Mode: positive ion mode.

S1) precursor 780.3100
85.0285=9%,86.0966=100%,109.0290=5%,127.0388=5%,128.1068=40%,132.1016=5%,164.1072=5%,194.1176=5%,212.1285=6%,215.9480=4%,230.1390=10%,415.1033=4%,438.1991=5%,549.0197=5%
By mass alone: 86.0966 C5H12N+, 85.0285 C4H5O2+. Observed at 1.2 min.

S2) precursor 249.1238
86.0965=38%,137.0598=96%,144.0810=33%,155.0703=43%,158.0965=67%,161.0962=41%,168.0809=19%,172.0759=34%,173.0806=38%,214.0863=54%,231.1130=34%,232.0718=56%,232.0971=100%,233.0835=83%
Tentative composition C13H17N2O3+. This scan alone may not settle the call. Confidence 0.86. Observed at 1.2 min.
Fragment ions: 232.0971 C13H14NO3+ (loss of NH3) | 231.1130 C13H15N2O2+ (loss of H2O) | 214.0863 C13H12NO2+ (loss of H2O + NH3) | 172.0759 C11H10NO+ (loss of C2H7NO2) | 168.0809 C12H10N+ (loss of CH7NO3) | 161.0962 C11H13O+ (loss of C2H4N2O2) | 158.0965 C11H12N+ (loss of C2H5NO3) | 155.0703 C8H11O3+ (loss of C5H6N2) | 144.0810 C10H10N+ | 137.0598 C8H9O2+ | 86.0965 C5H12N+
Candidates for C13H16N2O3 [M+H]+, with the chance of each: 0.16 2-amino-3-[2-(2-hydroxyethyl)-1H-indol-3-yl]propanoic acid, NC(Cc1c(CCO)[nH]c2ccccc12)C(=O)O | 0.03 NC(CC12OCCC1Nc1ccccc12)C(=O)O | 0.03 NC(CC12CCOC1Nc1ccccc12)C(=O)O | 0.78 none of these

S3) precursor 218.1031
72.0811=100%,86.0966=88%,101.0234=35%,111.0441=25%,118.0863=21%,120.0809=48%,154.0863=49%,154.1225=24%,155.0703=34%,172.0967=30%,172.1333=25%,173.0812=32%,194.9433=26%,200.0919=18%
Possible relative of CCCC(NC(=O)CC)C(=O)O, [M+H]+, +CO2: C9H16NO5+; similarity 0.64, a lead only. Tentative formulas, best first: C9H16NO5+ (score 0.89, explains 85%). The first would be C9H15NO5 as [M+H]+. If C9H16NO5+: peaks explained: 200.0919 C9H14NO4+, 173.0812 C8H13O4+, 172.0967 C8H14NO3+, 155.0703 C8H11O3+, 154.0863 C8H12NO2+, 120.0809 C8H10N+, 118.0863 C5H12NO2+, 111.0441 C6H7O2+, 101.0234 C4H5O3+, 86.0966 C5H12N+, 72.0811 C4H10N+. Precursor loses H2O to 200.0919, CH3NO to 173.0812, CH2O2 to 172.0967, CH2O2 + H2O to 154.0863. Observed at 1.4 min.

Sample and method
Organism or sample type: Rattus norvegicus
Instrument: Q Exactive
Study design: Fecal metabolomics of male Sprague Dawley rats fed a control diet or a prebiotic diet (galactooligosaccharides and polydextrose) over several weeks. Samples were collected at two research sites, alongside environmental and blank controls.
Material: feces
Project: ONR RatStudy
Accession: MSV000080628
